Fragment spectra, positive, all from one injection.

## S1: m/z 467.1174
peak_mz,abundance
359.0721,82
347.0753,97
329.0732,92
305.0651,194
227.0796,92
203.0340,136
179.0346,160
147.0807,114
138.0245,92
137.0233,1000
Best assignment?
Likely formula C21H22O12 ([M+H]+, ion C21H23O12+). Confidence 0.90. RT 309 s.
Assigned peaks: 347.0753 C17H15O8+; 305.0651 C15H13O7+; 203.0340 C11H7O4+; 179.0346 C9H7O4+; 147.0807 C10H11O+; 137.0233 C7H5O3+

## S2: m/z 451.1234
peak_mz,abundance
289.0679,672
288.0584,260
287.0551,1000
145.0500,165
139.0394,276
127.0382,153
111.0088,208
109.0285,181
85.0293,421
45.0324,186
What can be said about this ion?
Fragments with one fitting formula: 139.0394 C7H7O3+, 109.0285 C6H5O2+. RT 328 s.

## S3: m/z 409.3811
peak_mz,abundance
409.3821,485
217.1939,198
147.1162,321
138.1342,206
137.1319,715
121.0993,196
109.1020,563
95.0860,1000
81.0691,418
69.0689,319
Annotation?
Ion formula probably C30H49+. A better scan would help confirm this. Confidence 0.90. RT 1113 s.
Ranked candidates: 0.17 3-Epilupeol, C=C(C)C1CCC2(C)CCC3(C)C(CCC4C5(C)CCC(O)C(C)(C)C5CCC43C)C12 as [M+H-H2O]+; 0.03 arabidiol, CC(C)=CCCC(C)=CCCC(C)(O)C1CCC2C1(C)CCC1C(C)(C)C(O)CCC12C as [M+H-2H2O]+; 0.80 other
Assigned peaks: 409.3821 C30H49+ (precursor); 147.1162 C11H15+; 137.1319 C10H17+; 109.1020 C8H13+; 95.0860 C7H11+; 81.0691 C6H9+

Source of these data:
Source: Nepenthes x ventrata
Acquired on: Bruker Daltonics maXis series
Material: pitcher tissue
Method: concentrated injection, positive mode
Time: 72 h
Treatment: untreated (no prey)
Extract: polar (methanol buffer)
Project: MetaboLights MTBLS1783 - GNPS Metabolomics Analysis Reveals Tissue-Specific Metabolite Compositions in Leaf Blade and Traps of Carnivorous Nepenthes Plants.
